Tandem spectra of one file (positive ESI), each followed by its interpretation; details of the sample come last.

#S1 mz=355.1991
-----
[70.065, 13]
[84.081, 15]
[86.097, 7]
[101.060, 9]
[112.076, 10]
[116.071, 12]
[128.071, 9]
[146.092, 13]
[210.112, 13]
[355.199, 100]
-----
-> Small ions: 146.092 C5H12N3O2+, 128.071 C6H10NO2+, 116.071 C5H10NO2+, 112.076 C6H10NO+, 101.060 C5H9O2+, 86.097 C5H12N+, 84.081 C5H10N+, 70.065 C4H8N+. Commonly read as 86.097 (leucine or isoleucine immonium), 84.081 (lysine or pipecolate immonium), 70.065 (proline immonium), though other structures fit. It comes off at 113 s.

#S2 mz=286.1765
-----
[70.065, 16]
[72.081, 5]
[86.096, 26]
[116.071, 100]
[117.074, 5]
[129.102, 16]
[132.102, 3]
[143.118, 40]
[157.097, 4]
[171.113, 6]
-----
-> Tentatively Gly-Ile-Pro, CCC(C)C(NC(=O)CN)C(=O)N1CCCC1C(=O)O or a related isomer (C13H23N3O4, [M+H]+). Likely class: Carboxylic acids and derivatives. Estimated probability 0.51. It comes off at 119 s.
Structure candidates for C13H23N3O4 [M+H]+, most likely first: 0.51 Gly-Ile-Pro, CCC(C)C(NC(=O)CN)C(=O)N1CCCC1C(=O)O | 0.07 Gly-Leu-Pro, CC(C)CC(NC(=O)CN)C(=O)N1CCCC1C(=O)O | 0.42 other
Peak formulas, by exact mass: 171.113: C8H15N2O2+ | 143.118: C7H15N2O+ | 129.102: C6H13N2O+ | 116.071: C5H10NO2+ | 86.096: C5H12N+ | 72.081: C4H10N+ | 70.065: C4H8N+

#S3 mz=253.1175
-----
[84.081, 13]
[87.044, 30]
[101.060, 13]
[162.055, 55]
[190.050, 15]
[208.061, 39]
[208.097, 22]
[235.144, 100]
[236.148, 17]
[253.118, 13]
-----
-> The ion is C12H17N2O4+. Estimated probability 1.00. It comes off at 116 s.
Peak formulas, by exact mass: 253.118: C12H17N2O4+ (precursor) | 208.097: C11H14NO3+ (CH3NO lost) | 208.061: C10H10NO4+ (C2H7N lost) | 190.050: C10H8NO3+ (C2H9NO lost) | 162.055: C9H8NO2+ (C3H9NO2 lost) | 101.060: C5H9O2+ | 87.044: C4H7O2+ | 84.081: C5H10N+

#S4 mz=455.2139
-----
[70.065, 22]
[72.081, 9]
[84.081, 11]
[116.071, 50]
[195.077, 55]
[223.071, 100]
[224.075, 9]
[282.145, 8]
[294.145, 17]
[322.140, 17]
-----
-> Candidate ion formulas, none certain: C20H31N4O8+ (score 0.41, explains 97%). Small ions: 116.071 C5H10NO2+, 84.081 C5H10N+, 72.081 C4H10N+, 70.065 C4H8N+. Commonly read as 70.065 (proline immonium), though other structures fit. It comes off at 116 s.

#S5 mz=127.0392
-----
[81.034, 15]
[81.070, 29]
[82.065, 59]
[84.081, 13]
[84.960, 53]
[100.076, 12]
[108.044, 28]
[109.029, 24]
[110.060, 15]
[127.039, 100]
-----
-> Mass differences fit H2O to 109.029, CH2O2 to 81.034. Small ions: 109.029 C6H5O2+, 81.034 C5H5O+. It comes off at 117 s.

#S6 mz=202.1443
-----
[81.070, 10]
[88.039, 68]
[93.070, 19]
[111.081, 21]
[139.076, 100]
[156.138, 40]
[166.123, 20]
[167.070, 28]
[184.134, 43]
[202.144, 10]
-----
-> Tentative composition C10H20NO3+. Estimated probability 0.81. It comes off at 120 s.
Peak formulas, by exact mass: 202.144: C10H20NO3+ (precursor) | 184.134: C10H18NO2+ (H2O lost) | 166.123: C10H16NO+ (2 H2O lost) | 156.138: C9H18NO+ (CH2O2 lost) | 139.076: C8H11O2+ (C2H9NO lost) | 111.081: C7H11O+ (C3H9NO2 lost) | 93.070: C7H9+ | 88.039: C3H6NO2+ | 81.070: C6H9+

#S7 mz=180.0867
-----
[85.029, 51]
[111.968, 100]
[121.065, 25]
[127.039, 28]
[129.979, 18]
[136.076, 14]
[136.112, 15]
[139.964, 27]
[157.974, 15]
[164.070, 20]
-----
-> C6H14NO5+; most likely C6H10O5 as [M+NH4]+. No structure assigned. Much of the strong signal is not assigned to this ion. It comes off at 113 s.

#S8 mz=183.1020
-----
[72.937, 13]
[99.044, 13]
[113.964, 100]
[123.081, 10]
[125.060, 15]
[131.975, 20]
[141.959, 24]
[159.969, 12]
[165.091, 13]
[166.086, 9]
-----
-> C10H15O3+; most likely C10H14O3 as [M+H]+. No structure assigned. Much of the strong signal is not assigned to this ion. It comes off at 118 s.

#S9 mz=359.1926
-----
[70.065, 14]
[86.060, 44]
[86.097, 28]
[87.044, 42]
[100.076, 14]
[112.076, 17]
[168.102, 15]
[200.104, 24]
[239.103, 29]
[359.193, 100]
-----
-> C15H27N4O6+; most likely C15H26N4O6 as [M+H]+. No structure assigned. This scan alone may not settle the call. Estimated probability 0.88. It comes off at 120 s.
Peak formulas, by exact mass: 359.193: C15H27N4O6+ (precursor) | 239.103: C11H15N2O4+ | 200.104: C8H14N3O3+ | 168.102: C9H14NO2+ | 112.076: C6H10NO+ | 100.076: C5H10NO+ | 87.044: C4H7O2+ | 86.097: C5H12N+ | 86.060: C4H8NO+ | 70.065: C4H8N+

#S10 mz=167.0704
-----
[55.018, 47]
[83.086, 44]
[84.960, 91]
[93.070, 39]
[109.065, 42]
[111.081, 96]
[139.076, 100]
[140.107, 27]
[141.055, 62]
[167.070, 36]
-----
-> Mass differences fit CO to 139.076, C2H2O3 to 93.070. Small ions: 141.055 C7H9O3+, 139.076 C8H11O2+, 111.081 C7H11O+, 109.065 C7H9O+, 93.070 C7H9+, 55.018 C3H3O+. It comes off at 121 s.

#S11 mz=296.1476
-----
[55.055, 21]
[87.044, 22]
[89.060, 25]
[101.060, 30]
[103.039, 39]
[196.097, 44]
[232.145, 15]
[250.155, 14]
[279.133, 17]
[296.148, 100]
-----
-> Small ions: 103.039 C4H7O3+, 101.060 C5H9O2+, 89.060 C4H9O2+, 87.044 C4H7O2+, 55.055 C4H7+. Commonly read as 89.060 (polyethylene glycol unit), though other structures fit. It comes off at 114 s.

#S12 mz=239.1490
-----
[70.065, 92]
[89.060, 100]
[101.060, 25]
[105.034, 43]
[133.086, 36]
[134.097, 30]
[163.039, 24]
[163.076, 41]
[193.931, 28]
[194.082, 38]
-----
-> Small ions: 134.097 C9H12N+, 133.086 C6H13O3+, 89.060 C4H9O2+, 70.065 C4H8N+. Commonly read as 133.086 (polyethylene glycol unit), 89.060 (polyethylene glycol unit), 70.065 (proline immonium), though other structures fit. It comes off at 116 s.

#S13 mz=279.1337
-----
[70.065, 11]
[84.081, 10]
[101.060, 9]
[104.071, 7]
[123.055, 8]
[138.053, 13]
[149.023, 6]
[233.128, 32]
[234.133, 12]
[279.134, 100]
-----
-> Tentative composition C14H19N2O4+. Another ion of the same compound would help confirm this. Estimated probability 0.78. It comes off at 114 s.
Peak formulas, by exact mass: 279.134: C14H19N2O4+ (precursor) | 233.128: C13H17N2O2+ (CH2O2 lost) | 149.023: C8H5O3+ | 123.055: C6H7N2O+ | 104.071: C4H10NO2+ | 101.060: C5H9O2+ | 84.081: C5H10N+ | 70.065: C4H8N+

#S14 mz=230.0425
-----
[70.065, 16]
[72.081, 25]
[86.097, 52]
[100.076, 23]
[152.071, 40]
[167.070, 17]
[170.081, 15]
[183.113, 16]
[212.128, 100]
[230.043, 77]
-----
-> Tentative composition C10H9NNaO4+. Another ion of the same compound would help confirm this. Much of the strong signal is not assigned to this ion. It comes off at 115 s.

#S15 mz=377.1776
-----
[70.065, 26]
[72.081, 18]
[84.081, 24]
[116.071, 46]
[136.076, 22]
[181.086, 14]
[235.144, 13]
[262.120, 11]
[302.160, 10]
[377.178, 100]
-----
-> Small ions: 136.076 C8H10NO+, 116.071 C5H10NO2+, 84.081 C5H10N+, 72.081 C4H10N+, 70.065 C4H8N+. Commonly read as 136.076 (tyrosine immonium), 84.081 (lysine or pipecolate immonium), 70.065 (proline immonium), though other structures fit. It comes off at 114 s.

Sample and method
Source: Homo sapiens
Instrument: Q Exactive
Study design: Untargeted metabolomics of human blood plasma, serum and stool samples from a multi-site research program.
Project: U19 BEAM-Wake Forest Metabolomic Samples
Tags: Serum, Plasma, Fecal
